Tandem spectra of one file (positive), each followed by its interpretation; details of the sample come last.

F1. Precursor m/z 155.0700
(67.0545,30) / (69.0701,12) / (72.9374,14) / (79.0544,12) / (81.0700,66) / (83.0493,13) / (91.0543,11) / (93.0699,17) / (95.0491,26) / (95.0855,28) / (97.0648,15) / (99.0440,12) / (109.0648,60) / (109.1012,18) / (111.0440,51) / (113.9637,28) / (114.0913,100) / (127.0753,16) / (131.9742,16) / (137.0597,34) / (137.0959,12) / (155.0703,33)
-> Ion formula C8H11O3+; adduct and structure open. (p = 1.00). RT = 1.1 min.
Annotated peaks: 67.0545 = C5H7+; 69.0701 = C5H9+; 79.0544 = C6H7+; 81.0700 = C6H9+; 83.0493 = C5H7O+; 91.0543 = C7H7+; 93.0699 = C7H9+; 95.0491 = C6H7O+; 97.0648 = C6H9O+; 99.0440 = C5H7O2+; 109.0648 = C7H9O+; 111.0440 = C6H7O2+; 127.0753 = C7H11O2+; 137.0597 = C8H9O2+; 155.0703 = precursor

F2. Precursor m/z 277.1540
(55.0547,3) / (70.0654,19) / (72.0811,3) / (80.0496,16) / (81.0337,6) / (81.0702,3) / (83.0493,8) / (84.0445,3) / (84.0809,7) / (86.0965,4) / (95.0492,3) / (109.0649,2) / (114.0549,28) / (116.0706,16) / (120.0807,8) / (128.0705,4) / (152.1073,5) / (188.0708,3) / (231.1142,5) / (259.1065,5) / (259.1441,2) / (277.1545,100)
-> Tentative composition C15H21N2O3+. The call may need more than this one scan. (p = 0.52). RT = 1.1 min.
Annotated peaks: 55.0547 = C4H7+; 70.0654 = C4H8N+; 72.0811 = C4H10N+; 80.0496 = C5H6N+; 81.0337 = C5H5O+; 81.0702 = C6H9+; 83.0493 = C5H7O+; 84.0445 = C4H6NO+; 84.0809 = C5H10N+; 86.0965 = C5H12N+; 95.0492 = C6H7O+; 109.0649 = C7H9O+; 114.0549 = C5H8NO2+; 116.0706 = C5H10NO2+; 120.0807 = C8H10N+; 128.0705 = C6H10NO2+; 152.1073 = C9H14NO+; 188.0708 = C11H10NO2+; 231.1142 = C13H15N2O2+; 259.1441 = C15H19N2O2+; 277.1545 = precursor

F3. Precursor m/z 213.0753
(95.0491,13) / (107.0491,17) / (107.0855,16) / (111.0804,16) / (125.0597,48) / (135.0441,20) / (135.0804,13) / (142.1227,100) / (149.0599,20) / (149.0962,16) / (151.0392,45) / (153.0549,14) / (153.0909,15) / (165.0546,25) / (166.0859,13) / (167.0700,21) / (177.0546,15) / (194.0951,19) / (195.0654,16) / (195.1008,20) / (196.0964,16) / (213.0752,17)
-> Ion C10H13O5+, likely [M+H]+ of C10H12O5; structure open. (p = 0.92). RT = 1.1 min.
Annotated peaks: 95.0491 = C6H7O+; 107.0491 = C7H7O+; 107.0855 = C8H11+; 111.0804 = C7H11O+; 125.0597 = C7H9O2+; 135.0441 = C8H7O2+; 135.0804 = C9H11O+; 149.0599 = C9H9O2+; 151.0392 = C8H7O3+; 153.0549 = C8H9O3+; 165.0546 = C9H9O3+; 167.0700 = C9H11O3+; 177.0546 = C10H9O3+; 195.0654 = C10H11O4+; 213.0752 = precursor

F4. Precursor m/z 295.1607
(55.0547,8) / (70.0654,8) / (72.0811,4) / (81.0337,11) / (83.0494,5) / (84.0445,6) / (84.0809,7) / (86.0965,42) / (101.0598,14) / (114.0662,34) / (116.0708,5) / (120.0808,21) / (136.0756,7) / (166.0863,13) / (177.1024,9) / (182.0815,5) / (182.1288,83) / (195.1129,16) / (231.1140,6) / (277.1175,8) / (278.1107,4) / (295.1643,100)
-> Ranked ion formulas (unconfirmed): C10H23N4O6+ (score 0.59, explains 80%). If right, neutral C10H22N4O6, [M+H]+. If C10H23N4O6+: main product ions: 182.1288 C9H16N3O+, 182.0815 C9H12NO3+, 166.0863 C9H12NO2+, 136.0756 C8H10NO+, 120.0808 C8H10N+, 114.0662 C4H8N3O+, 101.0598 C5H9O2+, 86.0965 C5H12N+, 84.0809 C5H10N+, 84.0445 C4H6NO+, 83.0494 C5H7O+, 81.0337 C5H5O+, 72.0811 C4H10N+, 70.0654 C4H8N+, 55.0547 C4H7+. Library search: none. RT = 1.1 min

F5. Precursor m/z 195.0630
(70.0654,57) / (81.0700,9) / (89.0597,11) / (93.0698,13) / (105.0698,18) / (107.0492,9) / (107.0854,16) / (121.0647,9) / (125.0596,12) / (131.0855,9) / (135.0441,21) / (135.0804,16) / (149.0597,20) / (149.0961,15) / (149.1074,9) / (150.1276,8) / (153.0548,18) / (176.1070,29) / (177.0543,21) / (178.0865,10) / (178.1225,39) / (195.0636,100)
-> Small ions: 93.0698 C7H9+, 89.0597 C4H9O2+, 81.0700 C6H9+. No confident formula. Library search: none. RT = 1.1 min

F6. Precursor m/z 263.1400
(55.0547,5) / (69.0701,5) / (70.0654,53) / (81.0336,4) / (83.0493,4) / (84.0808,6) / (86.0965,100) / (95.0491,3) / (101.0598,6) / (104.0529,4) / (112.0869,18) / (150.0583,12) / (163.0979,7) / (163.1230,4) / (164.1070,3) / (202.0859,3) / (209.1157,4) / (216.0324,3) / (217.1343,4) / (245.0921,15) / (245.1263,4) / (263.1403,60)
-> [M+H]+ of C11H22N2O3S; a weak lead is Leu-met, CSCCC(NC(=O)C(N)CC(C)C)C(=O)O or something close to it. Likely class: Carboxylic acids and derivatives. (p = 0.63). RT = 1.1 min.
Annotated peaks: 55.0547 = C4H7+; 69.0701 = C5H9+; 70.0654 = C4H8N+; 81.0336 = C5H5O+; 84.0808 = C5H10N+; 86.0965 = C5H12N+; 101.0598 = C5H9O2+; 150.0583 = C5H12NO2S+; 163.1230 = C10H15N2+; 263.1403 = precursor

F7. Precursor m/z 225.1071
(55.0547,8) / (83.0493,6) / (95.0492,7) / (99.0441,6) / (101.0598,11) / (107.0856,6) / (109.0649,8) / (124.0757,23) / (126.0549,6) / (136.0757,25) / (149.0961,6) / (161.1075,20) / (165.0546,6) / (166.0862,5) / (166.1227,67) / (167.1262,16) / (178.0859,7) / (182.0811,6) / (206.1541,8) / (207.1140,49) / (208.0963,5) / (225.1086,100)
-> Small ions: 107.0856 C8H11+, 55.0547 C4H7+. No confident formula. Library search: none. RT = 1.1 min

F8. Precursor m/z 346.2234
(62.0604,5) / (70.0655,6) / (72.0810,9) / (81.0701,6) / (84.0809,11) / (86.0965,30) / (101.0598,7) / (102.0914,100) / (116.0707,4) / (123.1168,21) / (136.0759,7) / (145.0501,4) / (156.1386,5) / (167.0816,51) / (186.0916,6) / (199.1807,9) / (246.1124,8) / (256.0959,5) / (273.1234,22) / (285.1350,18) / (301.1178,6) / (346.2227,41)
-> Ion C17H32NO6+, likely [M+H]+ of C17H31NO6; structure open. A better scan would help confirm this. (p = 0.89). RT = 1.2 min.
Annotated peaks: 62.0604 = C2H8NO+; 70.0655 = C4H8N+; 72.0810 = C4H10N+; 81.0701 = C6H9+; 84.0809 = C5H10N+; 86.0965 = C5H12N+; 101.0598 = C5H9O2+; 102.0914 = C5H12NO+; 116.0707 = C5H10NO2+; 123.1168 = C9H15+; 136.0759 = C8H10NO+; 156.1386 = C9H18NO+; 186.0916 = C12H12NO+; 346.2227 = precursor
Chance of each structure for C17H31NO6 [M+H]+: CC1(C)CC(OC(=O)CCC(=O)OCCO)CC(C)(C)N1CCO (in silico) 0.13; CC1(C)CC(OCCOC(=O)CCC(=O)O)CC(C)(C)N1CCO (in silico) 0.04; not listed 0.83

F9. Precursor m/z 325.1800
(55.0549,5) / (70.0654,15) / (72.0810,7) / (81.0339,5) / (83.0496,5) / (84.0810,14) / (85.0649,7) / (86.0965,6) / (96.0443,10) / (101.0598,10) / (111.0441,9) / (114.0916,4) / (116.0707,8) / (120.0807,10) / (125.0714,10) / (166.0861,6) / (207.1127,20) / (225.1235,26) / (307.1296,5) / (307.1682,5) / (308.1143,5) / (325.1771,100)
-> Ranked ion formulas (unconfirmed): C13H29N2O5S+ (score 0.51, explains 93%). If right, neutral C13H28N2O5S, [M+H]+. If C13H29N2O5S+: peaks explained: 307.1682 C13H27N2O4S+, 225.1235 C11H17N2O3+, 207.1127 C11H15N2O2+, 166.0861 C9H12NO2+, 125.0714 C6H9N2O+, 120.0807 C8H10N+, 116.0707 C5H10NO2+, 114.0916 C6H12NO+, 111.0441 C6H7O2+, 101.0598 C5H9O2+, 96.0443 C5H6NO+, 86.0965 C5H12N+, 85.0649 C5H9O+, 84.0810 C5H10N+, 83.0496 C5H7O+, 81.0339 C5H5O+, 72.0810 C4H10N+, 70.0654 C4H8N+, 55.0549 C4H7+. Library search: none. RT = 1.2 min

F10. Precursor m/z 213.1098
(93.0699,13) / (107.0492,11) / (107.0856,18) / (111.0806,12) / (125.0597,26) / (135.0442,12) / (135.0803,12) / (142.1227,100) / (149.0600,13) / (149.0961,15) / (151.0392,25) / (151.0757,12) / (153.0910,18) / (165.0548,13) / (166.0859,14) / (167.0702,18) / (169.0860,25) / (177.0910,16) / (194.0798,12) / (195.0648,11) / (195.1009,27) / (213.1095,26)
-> Tentative composition C9H18NaO4+. The call may need more than this one scan. RT = 1.2 min

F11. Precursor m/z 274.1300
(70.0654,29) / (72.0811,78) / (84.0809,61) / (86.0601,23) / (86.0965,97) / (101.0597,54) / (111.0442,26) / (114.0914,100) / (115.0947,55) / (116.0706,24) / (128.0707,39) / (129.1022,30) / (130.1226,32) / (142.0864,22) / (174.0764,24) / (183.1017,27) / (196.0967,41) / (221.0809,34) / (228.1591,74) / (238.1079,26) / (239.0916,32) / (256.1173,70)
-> Losses from the precursor: 2 H2O to 238.1079. Ranked ion formulas (unconfirmed): C12H20NO6+ (score 0.69, explains 84%). If right, neutral C12H19NO6, [M+H]+. If C12H20NO6+: fragments: 256.1173 C12H18NO5+, 239.0916 C12H15O5+, 238.1079 C12H16NO4+, 221.0809 C12H13O4+, 196.0967 C10H14NO3+, 183.1017 C10H15O3+, 174.0764 C7H12NO4+, 142.0864 C7H12NO2+, 130.1226 C7H16NO+, 128.0707 C6H10NO2+, 116.0706 C5H10NO2+, 114.0914 C6H12NO+, 111.0442 C6H7O2+, 101.0597 C5H9O2+, 86.0965 C5H12N+, 86.0601 C4H8NO+, 84.0809 C5H10N+, 72.0811 C4H10N+, 70.0654 C4H8N+. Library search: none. RT = 1.2 min

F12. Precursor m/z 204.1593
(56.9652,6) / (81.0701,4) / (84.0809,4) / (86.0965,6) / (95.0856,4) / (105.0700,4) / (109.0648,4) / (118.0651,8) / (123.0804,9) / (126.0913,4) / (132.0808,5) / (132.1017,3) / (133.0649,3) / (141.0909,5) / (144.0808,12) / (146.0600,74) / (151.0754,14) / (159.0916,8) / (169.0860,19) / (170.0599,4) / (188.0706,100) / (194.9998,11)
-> Ion formula C10H22NO3+; adduct and structure open. A better scan would help confirm this. Some main peaks are unassigned, so the spectrum may be mixed. RT = 1.2 min

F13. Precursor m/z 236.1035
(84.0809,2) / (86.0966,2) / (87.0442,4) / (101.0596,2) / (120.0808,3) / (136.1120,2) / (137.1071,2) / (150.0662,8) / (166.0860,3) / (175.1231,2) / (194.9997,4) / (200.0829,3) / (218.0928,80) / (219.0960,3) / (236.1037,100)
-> Ion C11H14N3O3+, likely [M+H]+ of C11H13N3O3; structure open. (p = 0.82). RT = 1.2 min.
Annotated peaks: 87.0442 = C4H7O2+; 120.0808 = C8H10N+; 150.0662 = C7H8N3O+; 218.0928 = C11H12N3O2+; 236.1037 = precursor
Chance of each structure for C11H13N3O3 [M+H]+: 4-[(2-oxo-1,3-dihydrobenzimidazol-5-yl)amino]butanoic acid, O=C(O)CCCNc1ccc2[nH]c(=O)[nH]c2c1 0.37; not listed 0.63

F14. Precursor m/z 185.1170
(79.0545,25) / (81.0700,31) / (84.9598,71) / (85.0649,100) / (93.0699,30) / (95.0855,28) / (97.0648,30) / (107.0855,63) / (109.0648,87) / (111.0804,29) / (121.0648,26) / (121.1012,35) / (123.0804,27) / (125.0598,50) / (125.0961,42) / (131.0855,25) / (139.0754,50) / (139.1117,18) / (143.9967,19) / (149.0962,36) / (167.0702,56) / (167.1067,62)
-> Ion C10H17O3+, likely [M+H]+ of C10H16O3; structure open. (p = 0.78). RT = 1.2 min.
Annotated peaks: 79.0545 = C6H7+; 81.0700 = C6H9+; 85.0649 = C5H9O+; 93.0699 = C7H9+; 95.0855 = C7H11+; 97.0648 = C6H9O+; 107.0855 = C8H11+; 109.0648 = C7H9O+; 111.0804 = C7H11O+; 121.0648 = C8H9O+; 123.0804 = C8H11O+; 125.0598 = C7H9O2+; 131.0855 = C10H11+; 139.0754 = C8H11O2+; 139.1117 = C9H15O+; 149.0962 = C10H13O+; 167.1067 = C10H15O2+

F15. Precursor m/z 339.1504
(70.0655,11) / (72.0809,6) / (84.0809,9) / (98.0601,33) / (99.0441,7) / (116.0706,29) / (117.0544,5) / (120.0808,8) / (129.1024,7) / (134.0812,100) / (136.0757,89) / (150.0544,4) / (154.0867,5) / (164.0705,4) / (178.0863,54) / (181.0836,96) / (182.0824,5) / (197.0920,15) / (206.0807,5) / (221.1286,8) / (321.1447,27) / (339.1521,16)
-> Small ions: 134.0812 C5H12NO3+, 120.0808 C8H10N+, 117.0544 C5H9O3+, 116.0706 C5H10NO2+, 84.0809 C5H10N+, 72.0809 C4H10N+, 70.0655 C4H8N+. No confident formula. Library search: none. RT = 1.2 min

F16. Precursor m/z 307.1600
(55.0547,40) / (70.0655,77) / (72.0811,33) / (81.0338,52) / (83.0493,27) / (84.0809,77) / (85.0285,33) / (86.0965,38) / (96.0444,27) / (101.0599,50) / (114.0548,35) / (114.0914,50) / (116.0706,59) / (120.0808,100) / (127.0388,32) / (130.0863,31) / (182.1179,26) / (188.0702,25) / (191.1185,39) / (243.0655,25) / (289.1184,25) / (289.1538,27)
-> Small ions: 120.0808 C8H10N+, 116.0706 C5H10NO2+, 114.0548 C5H8NO2+, 86.0965 C5H12N+, 85.0285 C4H5O2+, 84.0809 C5H10N+, 72.0811 C4H10N+, 70.0655 C4H8N+, 55.0547 C4H7+. Ranked ion formulas (unconfirmed): C11H23N4O6+ (score 0.13, explains 87%). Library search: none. RT = 1.2 min

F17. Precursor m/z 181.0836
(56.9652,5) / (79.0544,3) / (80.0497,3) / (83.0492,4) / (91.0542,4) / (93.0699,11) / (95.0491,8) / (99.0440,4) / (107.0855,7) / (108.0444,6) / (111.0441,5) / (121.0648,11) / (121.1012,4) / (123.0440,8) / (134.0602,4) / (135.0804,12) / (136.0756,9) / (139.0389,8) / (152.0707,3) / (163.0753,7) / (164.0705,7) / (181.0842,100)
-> Tentative composition C8H14NaO3+. The call may need more than this one scan. RT = 1.2 min

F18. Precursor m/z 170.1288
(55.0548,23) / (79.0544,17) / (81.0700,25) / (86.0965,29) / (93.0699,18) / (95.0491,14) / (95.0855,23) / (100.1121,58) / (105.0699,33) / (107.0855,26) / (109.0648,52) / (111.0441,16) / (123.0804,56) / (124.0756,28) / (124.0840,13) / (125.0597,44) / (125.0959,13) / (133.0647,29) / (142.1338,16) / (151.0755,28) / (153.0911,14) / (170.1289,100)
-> Ion C8H16N3O+, likely [M+H]+ of C8H15N3O; structure open. (p = 0.79). RT = 1.2 min.
Annotated peaks: 55.0548 = C4H7+; 79.0544 = C6H7+; 81.0700 = C6H9+; 86.0965 = C5H12N+; 93.0699 = C7H9+; 95.0491 = C6H7O+; 95.0855 = C7H11+; 100.1121 = C6H14N+; 109.0648 = C7H9O+; 124.0756 = C7H10NO+; 142.1338 = C7H16N3+; 170.1289 = precursor

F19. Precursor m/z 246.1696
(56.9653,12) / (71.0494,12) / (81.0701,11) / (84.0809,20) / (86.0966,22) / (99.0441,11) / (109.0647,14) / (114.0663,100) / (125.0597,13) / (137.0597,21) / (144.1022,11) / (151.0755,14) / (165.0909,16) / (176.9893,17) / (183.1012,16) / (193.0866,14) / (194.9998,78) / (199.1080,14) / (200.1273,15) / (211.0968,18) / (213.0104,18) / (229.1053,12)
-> Tentative composition C12H24NO4+. A better scan would help confirm this. RT = 1.2 min

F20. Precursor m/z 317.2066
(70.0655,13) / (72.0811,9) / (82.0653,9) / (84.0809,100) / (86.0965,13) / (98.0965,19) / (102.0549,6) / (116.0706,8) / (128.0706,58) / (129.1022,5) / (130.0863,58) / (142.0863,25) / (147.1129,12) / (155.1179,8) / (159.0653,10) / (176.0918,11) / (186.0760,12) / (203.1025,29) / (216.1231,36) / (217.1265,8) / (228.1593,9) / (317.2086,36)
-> Ion C15H29N2O5+, likely [M+H]+ of C15H28N2O5; structure open. Likely class: Carboxylic acids and derivatives. (p = 0.83). RT = 1.2 min.
Annotated peaks: 70.0655 = C4H8N+; 72.0811 = C4H10N+; 82.0653 = C5H8N+; 84.0809 = C5H10N+; 86.0965 = C5H12N+; 98.0965 = C6H12N+; 102.0549 = C4H8NO2+; 116.0706 = C5H10NO2+; 128.0706 = C6H10NO2+; 129.1022 = C6H13N2O+; 130.0863 = C6H12NO2+; 142.0863 = C7H12NO2+; 147.1129 = C6H15N2O2+; 155.1179 = C8H15N2O+; 159.0653 = C7H11O4+; 176.0918 = C7H14NO4+; 186.0760 = C8H12NO4+; 203.1025 = C8H15N2O4+; 216.1231 = C10H18NO4+; 228.1593 = C12H22NO3+; 317.2086 = precursor

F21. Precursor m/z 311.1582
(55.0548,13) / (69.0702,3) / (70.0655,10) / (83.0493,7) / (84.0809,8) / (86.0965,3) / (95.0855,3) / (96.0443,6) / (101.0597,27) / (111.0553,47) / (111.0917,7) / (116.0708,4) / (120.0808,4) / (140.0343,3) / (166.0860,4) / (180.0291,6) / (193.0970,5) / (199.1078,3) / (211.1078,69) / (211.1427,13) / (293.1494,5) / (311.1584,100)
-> Tentative composition C15H23N2O5+. A better scan would help confirm this. (p = 0.63). RT = 1.3 min.
Annotated peaks: 55.0548 = C4H7+; 69.0702 = C5H9+; 70.0655 = C4H8N+; 83.0493 = C5H7O+; 84.0809 = C5H10N+; 86.0965 = C5H12N+; 95.0855 = C7H11+; 96.0443 = C5H6NO+; 101.0597 = C5H9O2+; 111.0553 = C5H7N2O+; 111.0917 = C6H11N2+; 116.0708 = C5H10NO2+; 120.0808 = C8H10N+; 166.0860 = C9H12NO2+; 180.0291 = C8H6NO4+; 193.0970 = C10H13N2O2+; 211.1078 = C10H15N2O3+; 211.1427 = C11H19N2O2+; 293.1494 = C15H21N2O4+; 311.1584 = precursor

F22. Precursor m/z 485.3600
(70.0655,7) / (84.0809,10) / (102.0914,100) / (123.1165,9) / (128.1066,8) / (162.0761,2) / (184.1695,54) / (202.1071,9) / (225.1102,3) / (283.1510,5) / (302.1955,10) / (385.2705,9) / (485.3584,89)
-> [M+H]+ of C26H48N2O6; a weak lead is CC1(C)CC(OC(=O)CCC(=O)OC2CC(C)(C)N(CCO)C(C)(C)C2)CC(C)(C)N1CCO or something close to it. (p = 0.52). RT = 1.3 min.
Annotated peaks: 70.0655 = C4H8N+; 84.0809 = C5H10N+; 102.0914 = C5H12NO+; 123.1165 = C9H15+; 128.1066 = C7H14NO+; 184.1695 = C11H22NO+; 202.1071 = C9H16NO4+; 302.1955 = C15H28NO5+; 385.2705 = C20H37N2O5+; 485.3584 = precursor
Chance of each structure for C26H48N2O6 [M+H]+: CC1(C)CC(OC(=O)CCC(=O)OC2CC(C)(C)N(CCO)C(C)(C)C2)CC(C)(C)N1CCO 0.39; CCON1C(C)(C)CC(OC(=O)CCC(=O)OC2CC(C)(C)N(OCC)C(C)(C)C2)CC1(C)C 0.06; not listed 0.55

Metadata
Source: Homo sapiens
Acquired on: Q Exactive
Preparation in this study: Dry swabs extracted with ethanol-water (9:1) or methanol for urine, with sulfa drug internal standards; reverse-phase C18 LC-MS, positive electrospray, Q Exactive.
Clinical group: healthy
Extract: ethanol-water (9:1)
Method: C18 positive ESI, Q Exactive
Material: feces
Study: Amerindians UrbanizationGradient
Keywords: feces, urine, skin, urban
MassIVE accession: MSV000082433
